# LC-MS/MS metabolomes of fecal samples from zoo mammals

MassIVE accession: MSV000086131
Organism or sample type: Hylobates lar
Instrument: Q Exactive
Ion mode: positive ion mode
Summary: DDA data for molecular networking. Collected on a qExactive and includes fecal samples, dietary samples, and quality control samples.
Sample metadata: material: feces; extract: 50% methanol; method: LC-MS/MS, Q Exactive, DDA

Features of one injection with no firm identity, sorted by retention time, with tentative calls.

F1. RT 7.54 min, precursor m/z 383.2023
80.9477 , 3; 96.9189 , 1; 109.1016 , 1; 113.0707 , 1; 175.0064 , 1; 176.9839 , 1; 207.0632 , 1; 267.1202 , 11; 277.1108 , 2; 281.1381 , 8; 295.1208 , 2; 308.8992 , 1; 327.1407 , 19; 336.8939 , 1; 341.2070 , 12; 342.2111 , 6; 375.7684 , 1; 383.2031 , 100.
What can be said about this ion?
[M+Na]+ of C18H32O7, probably Tributyl citrate, CCCCOC(=O)CC(O)(CC(=O)OCCCC)C(=O)OCCCC. Class: Carboxylic acids and derivatives. (p = 0.72).
Peaks:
- 109.1016: C8H13+
- 207.0632: C9H12NaO4+
- 267.1202: C12H20NaO5+
- 281.1381: C15H21O5+
- 327.1407: C14H24NaO7+ (loss of C4H8)
- 383.2031: C18H32NaO7+ (precursor)
Structure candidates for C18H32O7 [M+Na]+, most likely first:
- Tributyl citrate, CCCCOC(=O)CC(O)(CC(=O)OCCCC)C(=O)OCCCC (72%)
- tris(2-methylpropyl) 2-hydroxypropane-1,2,3-tricarboxylate, CC(C)COC(=O)CC(O)(CC(=O)OCC(C)C)C(=O)OCC(C)C (12%)
- not listed (16%)

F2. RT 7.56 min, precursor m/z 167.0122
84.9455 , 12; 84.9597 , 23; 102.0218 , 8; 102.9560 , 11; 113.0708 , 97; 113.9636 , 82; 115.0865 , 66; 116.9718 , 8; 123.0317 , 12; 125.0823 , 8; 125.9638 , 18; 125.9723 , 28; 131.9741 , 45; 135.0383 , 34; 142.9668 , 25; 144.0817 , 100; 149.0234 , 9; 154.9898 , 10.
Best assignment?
Reads as inorganic or metal-containing ion. This scan alone may not settle the call. (p = 0.78)

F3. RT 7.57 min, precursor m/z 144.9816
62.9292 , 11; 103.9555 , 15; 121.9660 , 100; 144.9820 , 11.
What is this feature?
Reads as inorganic or metal-containing ion. (p = 0.80)

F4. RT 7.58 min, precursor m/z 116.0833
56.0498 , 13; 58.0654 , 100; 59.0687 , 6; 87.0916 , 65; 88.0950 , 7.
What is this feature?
Low-mass fragments fit 58.0654 C3H8N+, 56.0498 C3H6N+. No confident formula. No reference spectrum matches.

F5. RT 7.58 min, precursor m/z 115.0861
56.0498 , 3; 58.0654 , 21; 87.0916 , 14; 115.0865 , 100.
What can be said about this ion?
[M+H]+ of C5H10N2O; best candidate, uncertain: 1,3-Dimethyl-2-imidazolidinone, CN1CCN(C)C1=O. (p = 0.68).
Peaks:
- 56.0498: C3H6N+ (loss of C2H5NO)
- 58.0654: C3H8N+ (loss of C2H3NO)
- 87.0916: C4H11N2+ (loss of CO)
- 115.0865: C5H11N2O+ (precursor)
Structure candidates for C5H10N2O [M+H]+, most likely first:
- 1,3-Dimethyl-2-imidazolidinone, CN1CCN(C)C1=O (68%)
- 1-methylpiperazin-2-one, CN1CCNCC1=O (7%)
- not listed (25%)

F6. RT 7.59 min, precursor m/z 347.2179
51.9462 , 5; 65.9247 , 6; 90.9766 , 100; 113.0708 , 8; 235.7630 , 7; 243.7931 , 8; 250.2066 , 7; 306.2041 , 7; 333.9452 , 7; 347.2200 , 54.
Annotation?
Ion formula probably C19H32NaO4+. This ion alone may not settle the call. Some main peaks are unassigned, so the spectrum may be mixed.

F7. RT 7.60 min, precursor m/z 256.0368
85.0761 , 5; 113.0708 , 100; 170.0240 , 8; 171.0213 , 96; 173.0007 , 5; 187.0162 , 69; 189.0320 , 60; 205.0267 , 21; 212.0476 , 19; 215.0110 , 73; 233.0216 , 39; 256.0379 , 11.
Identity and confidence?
Neutral losses: CO2 to 212.0476. Low-mass fragments fit 113.0708 C5H9N2O+. No confident formula. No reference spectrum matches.

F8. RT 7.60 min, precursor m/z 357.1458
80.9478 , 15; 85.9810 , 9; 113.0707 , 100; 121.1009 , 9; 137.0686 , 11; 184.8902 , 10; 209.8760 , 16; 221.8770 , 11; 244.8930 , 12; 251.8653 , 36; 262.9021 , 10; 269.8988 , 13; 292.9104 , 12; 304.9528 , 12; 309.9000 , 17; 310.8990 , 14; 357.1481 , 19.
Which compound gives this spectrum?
Low-mass fragments fit 121.1009 C9H13+, 113.0707 C5H9N2O+. No confident formula. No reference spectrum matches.

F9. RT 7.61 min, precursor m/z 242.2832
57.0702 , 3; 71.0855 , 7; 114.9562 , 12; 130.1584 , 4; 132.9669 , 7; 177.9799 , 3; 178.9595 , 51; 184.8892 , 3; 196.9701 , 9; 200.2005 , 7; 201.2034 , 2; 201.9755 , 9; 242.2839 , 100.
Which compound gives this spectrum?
Ion formula probably C16H36N+. The call may need more than this one scan.

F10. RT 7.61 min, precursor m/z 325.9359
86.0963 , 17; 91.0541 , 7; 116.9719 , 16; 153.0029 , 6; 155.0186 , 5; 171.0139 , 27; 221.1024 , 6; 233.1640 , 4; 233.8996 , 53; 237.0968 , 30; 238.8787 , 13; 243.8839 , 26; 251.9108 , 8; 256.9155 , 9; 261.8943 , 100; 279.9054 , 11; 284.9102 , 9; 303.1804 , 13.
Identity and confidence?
Reads as inorganic or metal-containing ion. This scan alone may not settle the call. (p = 0.78)

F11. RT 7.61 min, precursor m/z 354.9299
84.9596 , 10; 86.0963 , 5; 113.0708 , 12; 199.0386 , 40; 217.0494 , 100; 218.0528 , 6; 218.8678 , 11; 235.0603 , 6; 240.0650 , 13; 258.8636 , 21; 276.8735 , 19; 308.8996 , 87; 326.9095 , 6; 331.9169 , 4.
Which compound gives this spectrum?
Reads as inorganic or metal-containing ion. This scan alone may not settle the call. (p = 0.74)

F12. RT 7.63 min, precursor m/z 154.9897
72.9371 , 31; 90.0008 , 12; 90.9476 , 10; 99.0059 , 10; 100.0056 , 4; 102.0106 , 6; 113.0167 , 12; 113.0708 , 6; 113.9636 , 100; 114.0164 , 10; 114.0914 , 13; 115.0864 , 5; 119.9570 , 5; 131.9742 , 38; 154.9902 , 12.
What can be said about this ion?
Probably not a sample metabolite as such: iron adduct ion, FeC4H7N2O+. (p = 0.91)

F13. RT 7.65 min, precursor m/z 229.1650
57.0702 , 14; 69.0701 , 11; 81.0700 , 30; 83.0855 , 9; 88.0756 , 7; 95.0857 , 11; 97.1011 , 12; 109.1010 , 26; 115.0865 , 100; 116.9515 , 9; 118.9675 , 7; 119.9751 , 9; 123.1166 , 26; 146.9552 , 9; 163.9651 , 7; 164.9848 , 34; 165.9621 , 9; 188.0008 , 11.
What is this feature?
Ion formula C10H21N4O2+; adduct and structure open. This scan alone may not settle the call. (p = 0.97).
Peaks:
- 57.0702: C4H9+
- 69.0701: C5H9+
- 81.0700: C6H9+
- 83.0855: C6H11+
- 88.0756: C4H10NO+
- 95.0857: C7H11+
- 97.1011: C7H13+
- 109.1010: C8H13+
- 115.0865: C5H11N2O+

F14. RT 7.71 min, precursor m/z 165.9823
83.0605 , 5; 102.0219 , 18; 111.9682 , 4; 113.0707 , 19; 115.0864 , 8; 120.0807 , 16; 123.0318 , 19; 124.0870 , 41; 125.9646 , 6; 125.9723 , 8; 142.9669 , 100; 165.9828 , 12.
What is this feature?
Reads as inorganic or metal-containing ion. This scan alone may not settle the call. (p = 0.78)

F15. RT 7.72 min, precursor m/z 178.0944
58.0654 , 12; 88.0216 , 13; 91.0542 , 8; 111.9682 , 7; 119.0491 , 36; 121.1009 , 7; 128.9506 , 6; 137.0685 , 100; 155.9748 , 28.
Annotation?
Low-mass fragments fit 58.0654 C3H8N+. No confident formula. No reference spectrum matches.

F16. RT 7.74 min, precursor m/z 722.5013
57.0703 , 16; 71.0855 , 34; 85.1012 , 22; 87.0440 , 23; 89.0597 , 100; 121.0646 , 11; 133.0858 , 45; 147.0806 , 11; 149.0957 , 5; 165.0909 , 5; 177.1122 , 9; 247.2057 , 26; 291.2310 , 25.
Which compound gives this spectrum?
Tentatively CCCCCCCCCc1ccc(OCCOCCOCCOCCOCCOCCOCCOCCOCCOCCOCCO)cc1 or a related isomer (C37H68O12, [M+NH4]+). Class: Phenol ethers. (p = 0.53).
Peaks:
- 57.0703: C4H9+
- 71.0855: C5H11+
- 85.1012: C6H13+
- 87.0440: C4H7O2+
- 89.0597: C4H9O2+
- 121.0646: C8H9O+
- 133.0858: C6H13O3+
- 147.0806: C10H11O+
- 149.0957: C10H13O+
- 165.0909: C10H13O2+
- 177.1122: C8H17O4+
- 247.2057: C17H27O+
- 291.2310: C19H31O2+
Structure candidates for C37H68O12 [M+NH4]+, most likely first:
- CCCCCCCCCc1ccc(OCCOCCOCCOCCOCCOCCOCCOCCOCCOCCOCCO)cc1 (37%)
- CCCCCCC(C)(C)c1ccc(OCCOCCOCCOCCOCCOCCOCCOCCOCCOCCOCCO)cc1 (11%)
- CCC(C)CCC(CC)c1ccc(OCCOCCOCCOCCOCCOCCOCCOCCOCCOCCOCCO)cc1 (6%)
- not listed (46%)

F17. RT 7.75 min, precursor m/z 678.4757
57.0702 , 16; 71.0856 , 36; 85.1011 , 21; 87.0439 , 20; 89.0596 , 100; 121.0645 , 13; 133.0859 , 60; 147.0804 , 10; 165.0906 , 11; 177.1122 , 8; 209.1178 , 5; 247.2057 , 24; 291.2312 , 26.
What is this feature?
Tentatively CC(C)CCCCCCc1ccc(OCCOCCOCCOCCOCCOCCOCCOCCOCCOCCO)cc1 or a related isomer (C35H64O11, [M+NH4]+). Class: Phenol ethers. (p = 0.52).
Peaks:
- 57.0702: C4H9+
- 71.0856: C5H11+
- 85.1011: C6H13+
- 87.0439: C4H7O2+
- 89.0596: C4H9O2+
- 121.0645: C8H9O+
- 133.0859: C6H13O3+
- 147.0804: C10H11O+
- 165.0906: C10H13O2+
- 177.1122: C8H17O4+
- 209.1178: C12H17O3+
- 247.2057: C17H27O+
- 291.2312: C19H31O2+
Structure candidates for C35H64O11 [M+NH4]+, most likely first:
- CCCCCCCCCc1ccc(OCCOCCOCCOCCOCCOCCOCCOCCOCCOCCO)cc1 (29%)
- CCCCCCC(C)(C)c1ccc(OCCOCCOCCOCCOCCOCCOCCOCCOCCOCCO)cc1 (14%)
- CC(C)C(C)CC(C)(C)c1ccc(OCCOCCOCCOCCOCCOCCOCCOCCOCCOCCO)cc1 (6%)
- CC(C)CCCCCCc1ccc(OCCOCCOCCOCCOCCOCCOCCOCCOCCOCCO)cc1 (3%)
- not listed (48%)

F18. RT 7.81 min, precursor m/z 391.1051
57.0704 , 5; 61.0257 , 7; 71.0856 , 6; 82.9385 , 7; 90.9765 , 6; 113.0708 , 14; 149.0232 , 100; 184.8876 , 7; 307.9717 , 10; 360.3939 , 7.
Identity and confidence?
Ion formula C21H21NaO4P+; adduct and structure open. This ion alone may not settle the call.

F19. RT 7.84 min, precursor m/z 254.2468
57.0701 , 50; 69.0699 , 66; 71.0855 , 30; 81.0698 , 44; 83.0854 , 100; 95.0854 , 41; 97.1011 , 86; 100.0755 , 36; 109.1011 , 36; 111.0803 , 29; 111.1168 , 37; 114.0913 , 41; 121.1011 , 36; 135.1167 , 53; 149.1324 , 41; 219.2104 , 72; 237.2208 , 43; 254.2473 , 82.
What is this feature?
C16H32NO+; most likely C16H31NO as [M+H]+. No structure assigned. Class: Fatty Acyls. (p = 0.75).
Peaks:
- 57.0701: C4H9+
- 69.0699: C5H9+
- 71.0855: C5H11+
- 81.0698: C6H9+
- 83.0854: C6H11+
- 95.0854: C7H11+
- 97.1011: C7H13+
- 100.0755: C5H10NO+
- 109.1011: C8H13+
- 111.0803: C7H11O+
- 111.1168: C8H15+
- 114.0913: C6H12NO+
- 121.1011: C9H13+
- 135.1167: C10H15+
- 219.2104: C16H27+ (loss of H2O + NH3)
- 237.2208: C16H29O+ (loss of NH3)
- 254.2473: C16H32NO+ (precursor)

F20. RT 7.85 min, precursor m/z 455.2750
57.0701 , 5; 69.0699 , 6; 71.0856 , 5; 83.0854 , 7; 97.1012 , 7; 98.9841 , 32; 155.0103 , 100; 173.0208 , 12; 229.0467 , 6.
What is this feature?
Tentatively the lipid LPG O-15:1 (C21H43O8P, [M+H]+). (p = 0.51).
Peaks:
- 57.0701: C4H9+
- 69.0699: C5H9+
- 71.0856: C5H11+
- 83.0854: C6H11+
- 97.1012: C7H13+
- 98.9841: H4O4P+
- 155.0103: C3H8O5P+
- 173.0208: C3H10O6P+
- 229.0467: C6H14O7P+

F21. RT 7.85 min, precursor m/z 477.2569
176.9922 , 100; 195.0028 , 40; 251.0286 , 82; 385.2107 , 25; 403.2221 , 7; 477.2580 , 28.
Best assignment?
Tentatively the lipid LPG O-15:1 (C21H43O8P, [M+Na]+). (p = 0.60).
Peaks:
- 176.9922: C3H7NaO5P+
- 195.0028: C3H9NaO6P+
- 251.0286: C6H13NaO7P+
- 385.2107: C18H35NaO5P+ (loss of C3H8O3)
- 403.2221: C18H37NaO6P+ (loss of C3H6O2)
- 477.2580: C21H43NaO8P+ (precursor)

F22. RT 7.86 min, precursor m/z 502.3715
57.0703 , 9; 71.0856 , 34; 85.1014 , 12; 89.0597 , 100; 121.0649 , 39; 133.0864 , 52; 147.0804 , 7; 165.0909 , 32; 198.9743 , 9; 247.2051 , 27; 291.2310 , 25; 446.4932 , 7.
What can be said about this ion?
Tentatively CCCCCCCCCc1ccc(OCCOCCOCCOCCOCCOCCO)cc1 or a related isomer (C27H48O7, [M+NH4]+). Class: Phenol ethers. (p = 0.52).
Peaks:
- 57.0703: C4H9+
- 71.0856: C5H11+
- 85.1014: C6H13+
- 121.0649: C8H9O+
- 147.0804: C10H11O+
- 165.0909: C10H13O2+
- 247.2051: C17H27O+
Structure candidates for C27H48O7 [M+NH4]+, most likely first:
- CCCCCCCCCc1ccc(OCCOCCOCCOCCOCCOCCO)cc1 (41%)
- CCCCCCC(C)(C)c1ccc(OCCOCCOCCOCCOCCOCCO)cc1 (15%)
- CCCCCCCCCc1ccccc1OCCOCCOCCOCCOCCOCCO (5%)
- not listed (39%)

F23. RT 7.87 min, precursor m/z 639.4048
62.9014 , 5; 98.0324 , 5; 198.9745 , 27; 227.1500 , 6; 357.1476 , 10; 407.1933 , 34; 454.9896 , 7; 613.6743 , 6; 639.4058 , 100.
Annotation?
Ion formula C33H60NaO10+; adduct and structure open. This ion alone may not settle the call.

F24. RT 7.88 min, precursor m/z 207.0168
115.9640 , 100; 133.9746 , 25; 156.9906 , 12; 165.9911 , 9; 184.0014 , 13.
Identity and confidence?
Reads as inorganic or metal-containing ion. (p = 0.80)

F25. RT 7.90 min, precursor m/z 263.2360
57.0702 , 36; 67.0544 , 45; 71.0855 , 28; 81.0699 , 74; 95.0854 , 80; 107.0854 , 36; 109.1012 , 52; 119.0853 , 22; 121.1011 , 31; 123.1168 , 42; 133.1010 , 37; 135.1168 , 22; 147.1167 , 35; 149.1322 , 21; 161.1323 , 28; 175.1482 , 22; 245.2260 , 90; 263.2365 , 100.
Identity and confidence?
Ion formula C18H31O+; adduct and structure open. Class: Fatty Acyls. (p = 1.00).
Peaks:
- 57.0702: C4H9+
- 67.0544: C5H7+
- 71.0855: C5H11+
- 81.0699: C6H9+
- 95.0854: C7H11+
- 107.0854: C8H11+
- 109.1012: C8H13+
- 119.0853: C9H11+
- 121.1011: C9H13+
- 123.1168: C9H15+
- 133.1010: C10H13+
- 135.1168: C10H15+
- 147.1167: C11H15+
- 149.1322: C11H17+
- 161.1323: C12H17+
- 175.1482: C13H19+ (loss of C5H12O)
- 245.2260: C18H29+ (loss of H2O)
- 263.2365: C18H31O+ (precursor)
